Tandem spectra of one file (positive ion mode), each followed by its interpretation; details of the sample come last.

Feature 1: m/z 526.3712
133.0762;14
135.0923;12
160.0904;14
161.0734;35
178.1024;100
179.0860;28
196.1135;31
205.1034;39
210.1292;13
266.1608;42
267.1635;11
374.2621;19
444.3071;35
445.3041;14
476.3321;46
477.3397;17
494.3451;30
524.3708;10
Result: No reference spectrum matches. Formula: undetermined. Neutral losses: CH4O to 494.3451. Small ions: 135.0923 C8H11N2+, 133.0762 C8H9N2+. RT = 2.6 min

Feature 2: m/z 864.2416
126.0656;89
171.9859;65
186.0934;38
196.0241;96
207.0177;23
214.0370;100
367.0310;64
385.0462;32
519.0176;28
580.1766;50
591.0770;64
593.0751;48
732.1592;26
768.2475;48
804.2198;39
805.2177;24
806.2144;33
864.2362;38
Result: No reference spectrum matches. Formula: undetermined. Neutral losses: C2H4O2 to 804.2198. Small ions: 126.0656 C5H8N3O+. RT = 2.1 min

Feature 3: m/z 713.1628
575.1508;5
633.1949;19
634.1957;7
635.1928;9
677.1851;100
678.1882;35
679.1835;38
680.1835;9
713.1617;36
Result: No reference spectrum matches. Formula: undetermined. Neutral losses: HCl to 677.1851, HPO3 to 633.1949. RT = 1.6 min

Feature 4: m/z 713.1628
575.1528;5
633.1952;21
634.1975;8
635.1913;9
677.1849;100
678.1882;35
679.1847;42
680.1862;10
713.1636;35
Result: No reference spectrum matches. Formula: undetermined. Neutral losses: HCl to 677.1849, HPO3 to 633.1952. RT = 1.5 min

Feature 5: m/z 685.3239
248.1115;10
276.1121;14 "C17H14N3O+"
507.2313;10
559.3196;21 "C37H41N3O2+•"
560.3262;10 "C37H42N3O2+"
565.2446;10 "C33H33N4O5+"
566.2415;13 "C34H34N2O6+•"
603.3159;18 "C34H43N4O6+ (loss of C4H2O2)"
607.2913;52 "C36H39N4O5+ (loss of C2H6O3)"
608.2915;25
621.2406;19
622.0266;12
623.2401;19
624.2352;12
667.3143;100 "C38H43N4O7+ (loss of H2O)"
668.3161;40
669.3217;11
685.3195;63 "precursor"
Result: Best ion formula, uncertain: C38H45N4O8+. RT = 2.6 min

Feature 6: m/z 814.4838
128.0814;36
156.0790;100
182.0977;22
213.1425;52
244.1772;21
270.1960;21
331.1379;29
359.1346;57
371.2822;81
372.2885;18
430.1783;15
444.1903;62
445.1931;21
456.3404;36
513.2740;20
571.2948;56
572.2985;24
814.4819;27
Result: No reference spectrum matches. Formula: undetermined. Small ions: 128.0814 C5H10N3O+. RT = 2.7 min

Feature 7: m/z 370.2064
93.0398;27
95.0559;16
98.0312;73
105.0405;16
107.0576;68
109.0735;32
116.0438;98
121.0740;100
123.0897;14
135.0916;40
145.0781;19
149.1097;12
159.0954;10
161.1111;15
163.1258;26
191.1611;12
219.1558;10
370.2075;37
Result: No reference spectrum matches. Formula: undetermined. Small ions: 135.0916 C8H11N2+. RT = 2.9 min

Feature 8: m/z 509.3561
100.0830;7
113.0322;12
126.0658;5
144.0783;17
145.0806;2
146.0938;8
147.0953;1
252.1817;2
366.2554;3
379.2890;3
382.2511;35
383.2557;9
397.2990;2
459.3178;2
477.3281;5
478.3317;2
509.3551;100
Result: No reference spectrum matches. Formula: undetermined. Neutral losses: CH4O to 477.3281. Small ions: 126.0658 C5H8N3O+. RT = 0.6 min

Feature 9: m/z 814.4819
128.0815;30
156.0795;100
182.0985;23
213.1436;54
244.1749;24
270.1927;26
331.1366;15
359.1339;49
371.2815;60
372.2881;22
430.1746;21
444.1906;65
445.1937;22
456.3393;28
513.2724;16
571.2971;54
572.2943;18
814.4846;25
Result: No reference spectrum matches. Formula: undetermined. Small ions: 128.0815 C5H10N3O+. RT = 2.8 min

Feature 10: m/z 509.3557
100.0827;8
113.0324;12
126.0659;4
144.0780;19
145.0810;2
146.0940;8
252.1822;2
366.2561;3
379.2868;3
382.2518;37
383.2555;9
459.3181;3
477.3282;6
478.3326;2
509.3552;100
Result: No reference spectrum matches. Formula: undetermined. Neutral losses: CH4O to 477.3282. Small ions: 126.0659 C5H8N3O+. RT = 0.6 min

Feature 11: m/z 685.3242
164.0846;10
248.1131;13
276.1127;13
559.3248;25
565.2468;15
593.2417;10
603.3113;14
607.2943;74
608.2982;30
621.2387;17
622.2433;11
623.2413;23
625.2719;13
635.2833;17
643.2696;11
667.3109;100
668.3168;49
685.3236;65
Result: Best ion formula, uncertain: C38H45N4O8+. RT = 2.6 min

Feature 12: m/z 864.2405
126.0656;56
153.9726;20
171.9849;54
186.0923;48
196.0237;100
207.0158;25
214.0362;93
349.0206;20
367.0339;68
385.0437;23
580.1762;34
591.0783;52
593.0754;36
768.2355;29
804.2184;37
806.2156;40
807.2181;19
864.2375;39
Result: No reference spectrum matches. Formula: undetermined. Neutral losses: C2H4O2 to 804.2184. Small ions: 126.0656 C5H8N3O+. RT = 2.1 min

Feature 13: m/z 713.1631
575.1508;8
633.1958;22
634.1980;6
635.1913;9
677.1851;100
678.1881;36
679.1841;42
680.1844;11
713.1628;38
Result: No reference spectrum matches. Formula: undetermined. Neutral losses: HCl to 677.1851, HPO3 to 633.1958. RT = 1.5 min

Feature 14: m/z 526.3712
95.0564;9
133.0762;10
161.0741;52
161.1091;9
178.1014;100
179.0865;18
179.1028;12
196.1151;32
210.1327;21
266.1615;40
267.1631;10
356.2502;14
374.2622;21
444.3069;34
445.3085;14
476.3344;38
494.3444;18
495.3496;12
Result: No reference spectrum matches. Formula: undetermined. Neutral losses: CH4O to 494.3444. Small ions: 133.0762 C8H9N2+. RT = 2.6 min

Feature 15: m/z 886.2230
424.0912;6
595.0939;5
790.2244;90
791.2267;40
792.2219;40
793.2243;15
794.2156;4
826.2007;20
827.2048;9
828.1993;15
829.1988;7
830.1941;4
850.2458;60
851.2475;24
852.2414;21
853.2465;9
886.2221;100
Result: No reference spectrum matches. Formula: undetermined. Neutral losses: HCl to 850.2458, C2H4O2 to 826.2007. RT = 2.0 min

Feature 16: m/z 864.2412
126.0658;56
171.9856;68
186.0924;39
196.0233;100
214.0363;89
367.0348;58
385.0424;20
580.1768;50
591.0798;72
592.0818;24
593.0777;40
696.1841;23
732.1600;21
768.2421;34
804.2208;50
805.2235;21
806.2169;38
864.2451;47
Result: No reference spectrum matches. Formula: undetermined. Neutral losses: C2H4O2 to 804.2208. Small ions: 126.0658 C5H8N3O+. RT = 2.0 min

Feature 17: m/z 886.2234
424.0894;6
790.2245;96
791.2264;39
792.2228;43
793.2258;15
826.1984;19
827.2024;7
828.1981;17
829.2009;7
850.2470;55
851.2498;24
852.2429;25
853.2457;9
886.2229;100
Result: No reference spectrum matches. Formula: undetermined. Neutral losses: HCl to 850.2470, C2H4O2 to 826.1984. RT = 2.0 min

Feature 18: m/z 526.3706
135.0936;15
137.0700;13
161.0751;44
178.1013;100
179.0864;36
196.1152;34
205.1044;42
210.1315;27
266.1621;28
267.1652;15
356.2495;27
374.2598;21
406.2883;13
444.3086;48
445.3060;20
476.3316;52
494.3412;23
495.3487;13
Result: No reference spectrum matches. Formula: undetermined. RT = 2.6 min

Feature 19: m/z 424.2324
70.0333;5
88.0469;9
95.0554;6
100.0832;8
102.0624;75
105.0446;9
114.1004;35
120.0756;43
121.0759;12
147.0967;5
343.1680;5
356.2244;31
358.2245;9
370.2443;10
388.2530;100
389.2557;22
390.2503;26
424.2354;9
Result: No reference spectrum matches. Formula: undetermined. Small ions: 121.0759 C7H9N2+, 105.0446 C6H5N2+. RT = 1.8 min

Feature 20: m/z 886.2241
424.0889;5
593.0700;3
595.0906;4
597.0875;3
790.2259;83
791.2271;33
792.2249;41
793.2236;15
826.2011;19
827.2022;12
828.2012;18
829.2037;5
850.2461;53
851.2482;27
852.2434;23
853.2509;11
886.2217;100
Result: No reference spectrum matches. Formula: undetermined. Neutral losses: HCl to 850.2461, C2H4O2 to 826.2011. RT = 2.0 min

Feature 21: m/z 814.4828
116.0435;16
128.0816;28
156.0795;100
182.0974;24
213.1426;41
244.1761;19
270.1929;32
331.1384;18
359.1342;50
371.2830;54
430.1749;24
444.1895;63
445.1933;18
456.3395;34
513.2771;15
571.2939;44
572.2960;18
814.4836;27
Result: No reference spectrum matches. Formula: undetermined. Small ions: 128.0816 C5H10N3O+. RT = 2.8 min

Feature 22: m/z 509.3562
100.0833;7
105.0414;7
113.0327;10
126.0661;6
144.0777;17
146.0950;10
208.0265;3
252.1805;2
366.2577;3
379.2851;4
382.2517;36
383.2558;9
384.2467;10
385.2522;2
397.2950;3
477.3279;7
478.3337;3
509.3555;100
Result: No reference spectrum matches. Formula: undetermined. Neutral losses: CH4O to 477.3279. Small ions: 126.0661 C5H8N3O+. RT = 0.7 min

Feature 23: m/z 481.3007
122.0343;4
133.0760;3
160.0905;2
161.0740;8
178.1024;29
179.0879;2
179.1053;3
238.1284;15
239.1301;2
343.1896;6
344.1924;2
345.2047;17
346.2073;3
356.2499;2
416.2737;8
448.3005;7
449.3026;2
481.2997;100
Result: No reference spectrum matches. Formula: undetermined. Small ions: 133.0760 C8H9N2+, 122.0343 C5H4N3O+. RT = 2.2 min

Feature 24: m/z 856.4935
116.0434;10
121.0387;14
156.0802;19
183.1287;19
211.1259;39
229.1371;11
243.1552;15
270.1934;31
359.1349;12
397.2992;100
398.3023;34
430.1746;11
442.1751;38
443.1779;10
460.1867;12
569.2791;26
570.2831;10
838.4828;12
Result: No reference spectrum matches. Formula: undetermined. Neutral losses: H2O to 838.4828. Small ions: 156.0802 C11H10N+. RT = 2.8 min

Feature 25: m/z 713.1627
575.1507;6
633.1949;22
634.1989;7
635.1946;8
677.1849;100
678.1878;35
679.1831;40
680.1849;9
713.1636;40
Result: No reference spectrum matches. Formula: undetermined. Neutral losses: HCl to 677.1849, HPO3 to 633.1949. RT = 1.5 min

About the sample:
Sample origin: Moorena bouillonii
Mass spectrometer: impact HD
Study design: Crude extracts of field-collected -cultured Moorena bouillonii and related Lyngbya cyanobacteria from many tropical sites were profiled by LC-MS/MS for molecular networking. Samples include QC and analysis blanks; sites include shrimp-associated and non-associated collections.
This injection: latitude and longitude as deposited: 13.27 N, 144.66 E; setting: Guam; extract: dichloromethane-methanol (2:1); shrimp association: shrimp; material: cyanobacterial biomass
Data set: Moorena bouillonii extracts
